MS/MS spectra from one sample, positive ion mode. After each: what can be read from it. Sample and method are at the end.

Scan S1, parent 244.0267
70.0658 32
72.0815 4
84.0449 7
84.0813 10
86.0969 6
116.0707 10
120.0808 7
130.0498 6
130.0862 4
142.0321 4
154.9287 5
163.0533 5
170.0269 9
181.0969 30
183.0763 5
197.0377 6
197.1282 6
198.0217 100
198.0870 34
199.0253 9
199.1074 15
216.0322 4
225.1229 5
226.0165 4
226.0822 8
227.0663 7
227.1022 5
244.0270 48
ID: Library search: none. Formula: undetermined. Precursor loses CH2O2 to 198.0217. Low-mass fragments fit 130.0498 C5H8NO3+, 120.0808 C8H10N+, 84.0449 C4H6NO+, 70.0658 C4H8N+. Possible markers: 70.0658 (proline immonium). The spectrum may be mixed. Elutes at 540 s. Energy setting: 30.

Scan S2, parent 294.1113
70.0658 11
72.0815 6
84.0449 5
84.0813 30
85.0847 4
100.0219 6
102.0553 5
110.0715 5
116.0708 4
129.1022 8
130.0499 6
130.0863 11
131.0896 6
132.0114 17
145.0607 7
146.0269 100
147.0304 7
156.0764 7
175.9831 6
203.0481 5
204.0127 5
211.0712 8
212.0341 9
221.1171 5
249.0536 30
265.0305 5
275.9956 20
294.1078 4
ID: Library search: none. Formula candidates: C10H20N3O5S+ (83% of fragment height). Precursor loses C2H7N to 249.0536. Low-mass fragments fit 156.0764 C6H10N3O2+, 145.0607 C5H9N2O3+, 130.0499 C5H8NO3+, 84.0813 C5H10N+, 84.0449 C4H6NO+, 72.0815 C4H10N+, 70.0658 C4H8N+. Possible markers: 84.0813 (lysine or pipecolate immonium). Elutes at 538 s. Energy setting: 30.

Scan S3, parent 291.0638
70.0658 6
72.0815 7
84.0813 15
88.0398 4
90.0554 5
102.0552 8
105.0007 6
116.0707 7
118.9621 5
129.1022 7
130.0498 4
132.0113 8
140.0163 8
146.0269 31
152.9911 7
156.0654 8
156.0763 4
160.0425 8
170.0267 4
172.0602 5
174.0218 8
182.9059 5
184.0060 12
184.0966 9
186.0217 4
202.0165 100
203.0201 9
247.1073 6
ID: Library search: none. Formula candidates: C10H15N2O6S+ (88% of fragment height). Low-mass fragments fit 116.0707 C5H10NO2+, 102.0552 C4H8NO2+, 84.0813 C5H10N+, 72.0815 C4H10N+, 70.0658 C4H8N+. Possible markers: 84.0813 (lysine or pipecolate immonium). Elutes at 528 s. Energy setting: 30.

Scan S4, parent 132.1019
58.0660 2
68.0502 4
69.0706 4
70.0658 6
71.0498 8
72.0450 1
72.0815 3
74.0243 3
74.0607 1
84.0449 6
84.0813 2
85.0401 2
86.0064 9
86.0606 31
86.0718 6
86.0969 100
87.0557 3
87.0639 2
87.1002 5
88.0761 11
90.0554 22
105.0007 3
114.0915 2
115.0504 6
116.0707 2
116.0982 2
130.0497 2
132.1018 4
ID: [M+H]+ of C6H13NO2; a weak lead is Leucine, CC(C)CC(N)C(=O)O or something close to it. Class: Carboxylic acids and derivatives. Estimated probability 0.52. The spectrum may be mixed. Elutes at 539 s. Energy setting: 30.
Chance of each structure for C6H13NO2 [M+H]+: Leucine, CC(C)CC(N)C(=O)O (52%); Isoleucine, CCC(C)C(N)C(=O)O (6%); other (42%)
Peaks: 68.0502 C4H6N+ loss of C2H8O2; 70.0658 C4H8N+ loss of C2H6O2; 71.0498 C4H7O+ loss of C2H7NO; 84.0449 C4H6NO+ loss of C2H8O; 86.0606 C4H8NO+ loss of C2H6O; 86.0969 C5H12N+ loss of CH2O2; 88.0761 C4H10NO+ loss of C2H4O; 90.0554 C3H8NO2+ loss of C3H6; 132.1018 C6H14NO2+ (precursor)

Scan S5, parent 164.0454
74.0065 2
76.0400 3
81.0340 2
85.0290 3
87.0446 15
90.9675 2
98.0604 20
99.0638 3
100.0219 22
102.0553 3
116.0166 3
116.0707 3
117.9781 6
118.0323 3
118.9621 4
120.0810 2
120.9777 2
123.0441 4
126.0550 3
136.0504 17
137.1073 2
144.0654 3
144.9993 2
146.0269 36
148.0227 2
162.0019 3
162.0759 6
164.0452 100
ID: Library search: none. Formula: undetermined. Precursor loses CO to 136.0504. Low-mass fragments fit 87.0446 C4H7O2+, 85.0290 C4H5O2+, 81.0340 C5H5O+. Elutes at 528 s. Energy setting: 30.

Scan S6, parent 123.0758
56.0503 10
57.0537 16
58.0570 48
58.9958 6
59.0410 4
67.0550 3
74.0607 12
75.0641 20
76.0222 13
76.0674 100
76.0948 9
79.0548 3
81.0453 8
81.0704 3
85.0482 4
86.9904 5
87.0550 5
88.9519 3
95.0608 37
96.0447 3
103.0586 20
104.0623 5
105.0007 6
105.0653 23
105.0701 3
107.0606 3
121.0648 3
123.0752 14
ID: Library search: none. Formula: undetermined. Precursor loses H2O to 105.0653. Low-mass fragments fit 105.0653 C3H9N2O2+, 74.0607 C3H8NO+, 56.0503 C3H6N+. Elutes at 534 s. Energy setting: 30.

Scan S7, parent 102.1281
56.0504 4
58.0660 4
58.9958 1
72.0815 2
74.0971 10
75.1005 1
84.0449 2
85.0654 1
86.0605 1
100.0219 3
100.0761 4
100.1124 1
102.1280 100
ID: Ion formula probably C6H16N+. Estimated probability 0.51. Elutes at 519 s. Energy setting: 30.
Chance of each structure for C6H15N [M+H]+: Triethylamine, CCN(CC)CC (30%); other (70%)
Peaks: 58.0660 C3H8N+ loss of C3H8; 72.0815 C4H10N+ loss of C2H6; 74.0971 C4H12N+ loss of C2H4; 102.1280 C6H16N+ (precursor)

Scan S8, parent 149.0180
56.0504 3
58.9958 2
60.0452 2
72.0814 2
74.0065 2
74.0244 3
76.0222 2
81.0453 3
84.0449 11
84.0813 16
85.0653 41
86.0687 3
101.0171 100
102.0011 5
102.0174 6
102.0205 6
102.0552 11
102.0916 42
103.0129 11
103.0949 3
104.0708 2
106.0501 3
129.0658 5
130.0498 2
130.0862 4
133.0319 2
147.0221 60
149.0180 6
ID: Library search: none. Formula: undetermined. The spectrum may be mixed. Elutes at 518 s. Energy setting: 30.

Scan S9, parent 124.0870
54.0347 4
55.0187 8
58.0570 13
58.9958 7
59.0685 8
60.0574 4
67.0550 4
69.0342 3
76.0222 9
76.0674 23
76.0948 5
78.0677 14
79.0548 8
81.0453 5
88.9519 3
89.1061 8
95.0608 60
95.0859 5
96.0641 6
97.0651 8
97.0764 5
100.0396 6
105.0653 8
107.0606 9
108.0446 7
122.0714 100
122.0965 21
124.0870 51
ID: C6H10N3+; most likely C6H9N3 as [M+H]+. No structure assigned. Elutes at 530 s. Energy setting: 30.

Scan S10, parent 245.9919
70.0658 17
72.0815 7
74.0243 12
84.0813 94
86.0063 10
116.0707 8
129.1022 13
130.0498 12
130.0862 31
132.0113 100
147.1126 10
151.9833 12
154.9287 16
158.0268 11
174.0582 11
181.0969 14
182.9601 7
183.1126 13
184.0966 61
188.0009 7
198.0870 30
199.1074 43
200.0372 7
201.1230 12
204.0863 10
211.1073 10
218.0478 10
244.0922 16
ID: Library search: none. Formula: undetermined. Precursor loses C3H9NO2 to 154.9287. Low-mass fragments fit 74.0243 C2H4NO2+. Elutes at 533 s. Energy setting: 30.

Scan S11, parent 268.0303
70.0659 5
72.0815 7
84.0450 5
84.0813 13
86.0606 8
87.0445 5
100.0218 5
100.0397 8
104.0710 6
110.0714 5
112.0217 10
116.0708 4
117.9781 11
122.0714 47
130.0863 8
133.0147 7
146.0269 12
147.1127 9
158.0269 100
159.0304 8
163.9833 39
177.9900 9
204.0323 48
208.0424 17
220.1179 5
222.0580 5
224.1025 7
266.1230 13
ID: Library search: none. Formula: undetermined. Elutes at 538 s. Energy setting: 30.

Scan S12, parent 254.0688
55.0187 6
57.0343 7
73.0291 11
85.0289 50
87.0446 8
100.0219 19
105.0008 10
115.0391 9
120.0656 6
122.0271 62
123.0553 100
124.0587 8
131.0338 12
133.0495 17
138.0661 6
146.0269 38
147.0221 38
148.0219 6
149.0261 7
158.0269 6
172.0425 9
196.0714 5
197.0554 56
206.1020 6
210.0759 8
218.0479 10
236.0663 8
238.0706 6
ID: Ion formula probably C8H16NO6S+. Estimated probability 0.58. Elutes at 526 s. Energy setting: 30.
Chance of each structure for C8H15NO6S [M+H]+: Ribose-cysteine, O=C(O)C1CSC(C(O)C(O)C(O)CO)N1 (44%); other (56%)
Peaks: 55.0187 C3H3O+; 57.0343 C3H5O+; 73.0291 C3H5O2+; 85.0289 C4H5O2+; 87.0446 C4H7O2+; 100.0219 C4H6NS+; 105.0008 C3H5O2S+; 115.0391 C5H7O3+; 120.0656 C4H10NO3+; 122.0271 C3H8NO2S+; 131.0338 C5H7O4+; 133.0495 C5H9O4+; 146.0269 C5H8NO2S+; 158.0269 C6H8NO2S+ loss of C2H8O4; 172.0425 C7H10NO2S+ loss of CH6O4; 206.1020 C8H16NO5+ loss of OS; 218.0479 C8H12NO4S+ loss of 2 H2O

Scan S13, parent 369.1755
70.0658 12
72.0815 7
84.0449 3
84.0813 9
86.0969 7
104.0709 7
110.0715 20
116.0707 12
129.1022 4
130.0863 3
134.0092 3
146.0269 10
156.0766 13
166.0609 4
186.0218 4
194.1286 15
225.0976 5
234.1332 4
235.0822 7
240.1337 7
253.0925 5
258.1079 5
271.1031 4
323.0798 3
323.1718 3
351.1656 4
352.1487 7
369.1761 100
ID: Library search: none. Formula candidates: C16H25N4O6+ (90% of fragment height). If right, neutral C16H24N4O6, [M+H]+. If C16H25N4O6+: fragment formulas: 351.1656 C16H23N4O5+, 323.1718 C15H23N4O4+, 271.1031 C10H15N4O5+, 258.1079 C10H16N3O5+, 253.0925 C10H13N4O4+, 240.1337 C11H18N3O3+, 235.0822 C10H11N4O3+, 234.1332 C10H20NO5+, 225.0976 C9H13N4O3+, 194.1286 C10H16N3O+, 166.0609 C7H8N3O2+, 156.0766 C6H10N3O2+, 134.0092 C3H4NO5+, 130.0863 C6H12NO2+, 129.1022 C6H13N2O+, 116.0707 C5H10NO2+, 110.0715 C5H8N3+, 104.0709 C4H10NO2+, 86.0969 C5H12N+, 84.0813 C5H10N+, 84.0449 C4H6NO+, 72.0815 C4H10N+, 70.0658 C4H8N+. Precursor loses NH3 to 352.1487, H2O to 351.1656, CH2O2 to 323.1718, C5H7NO3 to 240.1337. Elutes at 518 s. Energy setting: 30.

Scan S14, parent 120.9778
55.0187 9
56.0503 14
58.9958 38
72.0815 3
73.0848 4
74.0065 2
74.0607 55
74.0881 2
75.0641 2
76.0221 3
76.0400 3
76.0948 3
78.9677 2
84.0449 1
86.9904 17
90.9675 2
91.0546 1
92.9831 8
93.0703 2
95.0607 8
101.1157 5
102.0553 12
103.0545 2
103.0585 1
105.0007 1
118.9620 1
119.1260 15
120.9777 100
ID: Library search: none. Formula: undetermined. Precursor loses CO to 92.9831, H2S to 86.9904. Elutes at 523 s. Energy setting: 30.

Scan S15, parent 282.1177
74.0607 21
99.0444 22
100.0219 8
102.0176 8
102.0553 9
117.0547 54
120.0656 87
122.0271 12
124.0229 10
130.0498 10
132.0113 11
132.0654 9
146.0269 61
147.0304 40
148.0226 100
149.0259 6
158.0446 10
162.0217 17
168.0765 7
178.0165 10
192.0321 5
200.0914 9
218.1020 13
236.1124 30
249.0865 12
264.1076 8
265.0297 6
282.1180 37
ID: Ion formula probably C10H20NO8+. Elutes at 533 s. Energy setting: 30.

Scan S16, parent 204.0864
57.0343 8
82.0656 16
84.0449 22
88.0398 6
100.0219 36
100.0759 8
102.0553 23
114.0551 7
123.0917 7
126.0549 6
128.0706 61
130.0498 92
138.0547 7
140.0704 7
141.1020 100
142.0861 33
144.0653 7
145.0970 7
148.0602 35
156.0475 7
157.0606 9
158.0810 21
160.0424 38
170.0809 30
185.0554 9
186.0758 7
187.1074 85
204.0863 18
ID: C8H14NO5+; most likely C8H13NO5 as [M+H]+. No structure assigned. Class: Carboxylic acids and derivatives. Estimated probability 0.94. Elutes at 524 s. Energy setting: 30.
Chance of each structure for C8H13NO5 [M+H]+: 2-(propanoylamino)pentanedioic acid, CCC(=O)NC(CCC(=O)O)C(=O)O (12%); other (88%)
Peaks: 57.0343 C3H5O+; 82.0656 C5H8N+; 84.0449 C4H6NO+; 88.0398 C3H6NO2+; 100.0759 C5H10NO+; 102.0553 C4H8NO2+; 114.0551 C5H8NO2+ loss of C3H6O3; 126.0549 C6H8NO2+ loss of C2H6O3; 128.0706 C6H10NO2+ loss of C2H4O3; 130.0498 C5H8NO3+ loss of C3H6O2; 138.0547 C7H8NO2+ loss of CH6O3; 140.0704 C7H10NO2+ loss of CH2O2 + H2O; 142.0861 C7H12NO2+ loss of CH2O3; 144.0653 C6H10NO3+ loss of C2H4O2; 148.0602 C5H10NO4+ loss of C3H4O; 158.0810 C7H12NO3+ loss of CH2O2; 186.0758 C8H12NO4+ loss of H2O; 204.0863 C8H14NO5+ (precursor)

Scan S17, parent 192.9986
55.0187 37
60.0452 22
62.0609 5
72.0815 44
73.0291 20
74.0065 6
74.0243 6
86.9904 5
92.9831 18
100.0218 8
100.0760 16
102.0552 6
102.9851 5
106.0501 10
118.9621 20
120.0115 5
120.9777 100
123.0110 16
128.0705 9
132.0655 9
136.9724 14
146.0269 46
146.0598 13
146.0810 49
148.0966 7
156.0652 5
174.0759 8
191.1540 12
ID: Ion formula probably C6H9O3S2+. Estimated probability 0.86. Elutes at 519 s. Energy setting: 30.
Peaks: 55.0187 C3H3O+; 73.0291 C3H5O2+; 86.9904 C3H3OS+; 92.9831 C2H5S2+; 102.9851 C3H3O2S+ loss of C3H6OS; 118.9621 C3H3OS2+ loss of C3H6O2; 120.9777 C3H5OS2+ loss of C3H4O2; 123.0110 C3H7O3S+ loss of C3H2S; 136.9724 C3H5O2S2+ loss of C3H4O

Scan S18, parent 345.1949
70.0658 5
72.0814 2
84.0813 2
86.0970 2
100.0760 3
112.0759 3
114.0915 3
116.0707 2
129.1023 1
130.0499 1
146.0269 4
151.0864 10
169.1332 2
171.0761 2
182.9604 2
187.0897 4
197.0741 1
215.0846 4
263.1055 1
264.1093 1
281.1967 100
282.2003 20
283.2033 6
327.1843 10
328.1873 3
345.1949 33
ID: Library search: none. Formula candidates: C15H29N4O3S+ (94% of fragment height). If right, neutral C15H28N4O3S, [M+H]+. If C15H29N4O3S+: assigned ions: 327.1843 C15H27N4O2S+, 281.1967 C14H25N4O2+, 151.0864 C8H11N2O+, 70.0658 C4H8N+. Precursor loses H2O to 327.1843. Elutes at 528 s. Energy setting: 30.

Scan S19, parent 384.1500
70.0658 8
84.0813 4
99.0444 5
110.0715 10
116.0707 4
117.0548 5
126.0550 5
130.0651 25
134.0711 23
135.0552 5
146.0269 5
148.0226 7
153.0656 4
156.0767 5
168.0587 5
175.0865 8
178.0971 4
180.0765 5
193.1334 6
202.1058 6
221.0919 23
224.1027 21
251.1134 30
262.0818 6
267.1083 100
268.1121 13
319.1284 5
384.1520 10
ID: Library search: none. Formula candidates: C15H22N5O7+ (92% of fragment height). Low-mass fragments fit 134.0711 C7H8N3+, 130.0651 C9H8N+, 117.0548 C5H9O3+, 70.0658 C4H8N+. Possible markers: 130.0651 (indole methylene). Elutes at 527 s. Energy setting: 30.

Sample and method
Organism or sample type: Mus musculus gut microbiota
Instrument: Thermo Q Exactive Orbitrap
This injection: treatment: 13C-cellulose; time: 24 h; method: HILIC positive mode; material: culture medium of fecal microbiota; dose: 4 g/L; matrix: Media
Data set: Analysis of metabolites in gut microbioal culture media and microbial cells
